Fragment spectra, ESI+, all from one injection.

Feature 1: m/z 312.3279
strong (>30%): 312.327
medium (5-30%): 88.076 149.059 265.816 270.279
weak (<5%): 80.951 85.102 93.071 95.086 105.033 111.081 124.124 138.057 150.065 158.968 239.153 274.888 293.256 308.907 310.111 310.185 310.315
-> Ion formula probably C20H42NO+. This scan alone may not settle the call. Observed at 7.9 min.

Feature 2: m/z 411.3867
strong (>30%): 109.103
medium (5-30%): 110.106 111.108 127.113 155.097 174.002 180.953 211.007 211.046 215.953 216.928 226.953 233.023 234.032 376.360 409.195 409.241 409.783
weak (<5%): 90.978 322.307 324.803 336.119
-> Ion formula C26H51O3+; adduct and structure open. This scan alone may not settle the call. Some main peaks are unassigned, so the spectrum may be mixed. Observed at 8.2 min.

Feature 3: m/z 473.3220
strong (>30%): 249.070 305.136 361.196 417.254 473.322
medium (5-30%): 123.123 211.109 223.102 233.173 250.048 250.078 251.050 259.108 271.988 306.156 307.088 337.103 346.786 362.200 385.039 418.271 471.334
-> Ion formula probably C29H46O3P+. This scan alone may not settle the call. Observed at 8.2 min.

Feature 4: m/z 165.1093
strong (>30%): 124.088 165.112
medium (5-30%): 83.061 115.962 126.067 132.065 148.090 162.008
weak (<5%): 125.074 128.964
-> Small ions: 83.061 C4H7N2+. Observed at 8.2 min.

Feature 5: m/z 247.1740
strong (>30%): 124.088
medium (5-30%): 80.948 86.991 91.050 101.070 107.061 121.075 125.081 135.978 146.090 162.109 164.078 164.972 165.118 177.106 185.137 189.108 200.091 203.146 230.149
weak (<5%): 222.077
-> Possibly a dimer of the ion at 124.088. Small ions: 101.070 C4H9N2O+. Tentative formulas, best first: C13H27O2S+ (score 0.23, explains 30%). Observed at 8.1 min.

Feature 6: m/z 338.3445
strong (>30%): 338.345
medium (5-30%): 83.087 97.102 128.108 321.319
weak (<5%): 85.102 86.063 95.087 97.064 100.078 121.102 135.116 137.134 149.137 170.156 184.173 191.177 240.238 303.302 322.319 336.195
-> Ion formula C22H44NO+; adduct and structure open. This scan alone may not settle the call. Observed at 8.3 min.

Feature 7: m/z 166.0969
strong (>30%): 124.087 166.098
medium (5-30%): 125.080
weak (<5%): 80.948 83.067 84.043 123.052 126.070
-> Likely formula C8H11N3O ([M+H]+, ion C8H12N3O+). This scan alone may not settle the call. Confidence 0.74. Observed at 7.7 min.
Candidates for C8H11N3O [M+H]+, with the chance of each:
  N-(2,5-dimethylpyrimidin-4-yl)acetamide, CC(=O)Nc1nc(C)ncc1C (in silico) 0.06
  N-(2,6-dimethylpyrimidin-4-yl)acetamide, CC(=O)Nc1cc(C)nc(C)n1 (in silico) 0.04
  N-(4,6-dimethylpyrimidin-2-yl)acetamide, CC(=O)Nc1nc(C)cc(C)n1 0.04
  not listed 0.86
Annotated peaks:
  124.087: C6H10N3+ loss of C2H2O
  166.098: precursor

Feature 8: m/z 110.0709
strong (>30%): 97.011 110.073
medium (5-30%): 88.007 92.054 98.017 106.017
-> Likely formula C5H7N3 ([M+H]+, ion C5H8N3+). Observed at 8.1 min.

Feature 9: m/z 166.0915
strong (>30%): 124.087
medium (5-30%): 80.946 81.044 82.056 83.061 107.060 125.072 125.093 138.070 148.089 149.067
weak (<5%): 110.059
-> No confident match or formula. Observed at 7.6 min.

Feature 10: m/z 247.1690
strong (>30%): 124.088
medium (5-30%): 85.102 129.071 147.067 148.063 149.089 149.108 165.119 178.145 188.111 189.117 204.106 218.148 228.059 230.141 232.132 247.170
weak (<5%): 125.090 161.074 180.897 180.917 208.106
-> Ion formula C12H19N6+; adduct and structure open. This scan alone may not settle the call. Confidence 0.91. Observed at 8.1 min.
Annotated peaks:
  85.102: C6H13+
  124.088: C6H10N3+
  147.067: C7H7N4+
  149.108: C9H13N2+ loss of C3H6N4
  230.141: C12H16N5+ loss of NH3

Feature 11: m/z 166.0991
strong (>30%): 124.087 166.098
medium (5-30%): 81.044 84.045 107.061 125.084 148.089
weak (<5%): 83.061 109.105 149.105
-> Likely formula C8H11N3O ([M+H]+, ion C8H12N3O+). Confidence 0.82. Observed at 8.0 min.
Candidates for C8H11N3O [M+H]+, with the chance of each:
  N-(2,4-diaminophenyl)acetamide, CC(=O)Nc1ccc(N)cc1N 0.06
  CC(=O)Nc1ccc(C)c(N)n1 (in silico) 0.05
  CC(=O)Nc1nc(N)ccc1C (in silico) 0.04
  CC(=O)Nc1cc(C)cc(N)n1 (in silico) 0.04
  not listed 0.81
Annotated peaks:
  81.044: C4H5N2+ loss of C4H7NO
  84.045: C4H6NO+ loss of C4H6N2
  107.061: C6H7N2+ loss of C2H5NO
  124.087: C6H10N3+ loss of C2H2O
  166.098: precursor

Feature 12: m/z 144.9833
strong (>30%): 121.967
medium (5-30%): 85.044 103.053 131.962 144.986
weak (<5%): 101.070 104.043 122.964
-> Ion formula probably C5H2N2NaS+. This scan alone may not settle the call. Some main peaks are unassigned, so the spectrum may be mixed. Observed at 7.9 min.

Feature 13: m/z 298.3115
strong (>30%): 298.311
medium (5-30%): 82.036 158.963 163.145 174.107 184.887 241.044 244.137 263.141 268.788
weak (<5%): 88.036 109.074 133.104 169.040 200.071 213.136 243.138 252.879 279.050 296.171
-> Ion formula probably C19H40NO+. This scan alone may not settle the call. Observed at 8.1 min.

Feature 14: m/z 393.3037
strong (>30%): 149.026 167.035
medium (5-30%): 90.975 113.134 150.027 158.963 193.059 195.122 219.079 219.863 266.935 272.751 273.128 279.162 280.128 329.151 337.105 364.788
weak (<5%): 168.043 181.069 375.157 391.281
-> Ion formula probably C24H41O4+. This scan alone may not settle the call. Some main peaks are unassigned, so the spectrum may be mixed. Observed at 8.2 min.

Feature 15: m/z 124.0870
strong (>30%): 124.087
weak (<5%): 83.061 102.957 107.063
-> Ion formula C6H10N3+; adduct and structure open. Observed at 7.9 min.

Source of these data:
Organism or sample type: Homo sapiens
Instrument: impact
Material: feces
Method: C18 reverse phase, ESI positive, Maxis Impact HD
Extract: ethanol-water (9:1)
Clinical group: healthy
Time: day 12
Title: Malawi Legume Study
MassIVE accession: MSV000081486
